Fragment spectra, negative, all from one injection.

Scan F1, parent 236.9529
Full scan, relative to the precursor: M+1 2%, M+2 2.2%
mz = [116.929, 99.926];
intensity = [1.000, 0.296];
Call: Likely metal adduct ion. Confidence 0.53. Elutes at 19.5 min. Collision energy 77.

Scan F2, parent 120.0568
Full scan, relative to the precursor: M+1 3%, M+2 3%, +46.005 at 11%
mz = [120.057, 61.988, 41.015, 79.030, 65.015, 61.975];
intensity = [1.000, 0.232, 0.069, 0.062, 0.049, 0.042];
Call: Ion formula C6H6N3-; adduct and structure open. Elutes at 19.5 min. Collision energy 77.

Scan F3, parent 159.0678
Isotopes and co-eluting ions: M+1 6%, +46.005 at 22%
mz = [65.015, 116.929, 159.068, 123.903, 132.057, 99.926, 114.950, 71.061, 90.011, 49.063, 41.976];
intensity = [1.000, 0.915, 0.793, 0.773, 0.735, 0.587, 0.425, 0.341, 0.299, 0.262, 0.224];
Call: Ion formula C8H7N4-; adduct and structure open. A better scan would help confirm this. Some main peaks are unassigned, so the spectrum may be mixed. Elutes at 19.5 min. Collision energy 77.

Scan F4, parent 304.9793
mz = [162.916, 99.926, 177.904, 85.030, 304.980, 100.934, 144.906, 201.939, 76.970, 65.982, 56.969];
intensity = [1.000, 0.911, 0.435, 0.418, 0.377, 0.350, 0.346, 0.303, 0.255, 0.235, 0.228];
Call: Likely inorganic or metal-containing ion. Confidence 0.80. Elutes at 19.5 min. Collision energy 77.

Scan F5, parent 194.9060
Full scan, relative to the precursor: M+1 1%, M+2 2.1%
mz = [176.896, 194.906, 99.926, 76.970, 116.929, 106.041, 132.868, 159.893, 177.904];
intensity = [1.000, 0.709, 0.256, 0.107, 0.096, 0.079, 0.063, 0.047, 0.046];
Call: Likely inorganic or metal-containing ion. Confidence 0.80. Elutes at 19.5 min. Collision energy 77.

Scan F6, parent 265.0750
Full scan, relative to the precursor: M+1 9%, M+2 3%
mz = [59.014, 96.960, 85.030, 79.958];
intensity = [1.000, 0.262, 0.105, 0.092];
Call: Ion formula C10H17O6S-; adduct and structure open. A better scan would help confirm this. Confidence 0.90. Elutes at 19.5 min. Collision energy 77.
Assigned peaks: 59.014 = C2H3O2-; 85.030 = C4H5O2-; 96.960 = HO4S-

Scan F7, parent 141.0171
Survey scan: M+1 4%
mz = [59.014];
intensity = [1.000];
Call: Tentative composition C4H6NaO4-. This ion alone may not settle the call. Confidence 0.77. Elutes at 19.5 min. Collision energy 77.
Assigned peaks: 59.014 = C2H3O2- (C2H3NaO2 lost)

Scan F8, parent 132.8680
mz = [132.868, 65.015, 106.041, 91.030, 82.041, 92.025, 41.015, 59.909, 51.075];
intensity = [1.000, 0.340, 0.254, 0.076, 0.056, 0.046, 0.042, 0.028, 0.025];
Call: Unassigned. Elutes at 19.5 min. Collision energy 77.

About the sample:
Organism or sample type: Escherichia coli
MS platform: Thermo Orbitrap Exploris 240
Preparation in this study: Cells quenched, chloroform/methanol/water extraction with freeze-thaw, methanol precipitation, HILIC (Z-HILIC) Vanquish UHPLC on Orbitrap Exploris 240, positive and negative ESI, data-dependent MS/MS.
Sample metadata: strain: clinical isolate; material: bacterial cell pellet; dose: 4x MIC; time: 0 h
Title: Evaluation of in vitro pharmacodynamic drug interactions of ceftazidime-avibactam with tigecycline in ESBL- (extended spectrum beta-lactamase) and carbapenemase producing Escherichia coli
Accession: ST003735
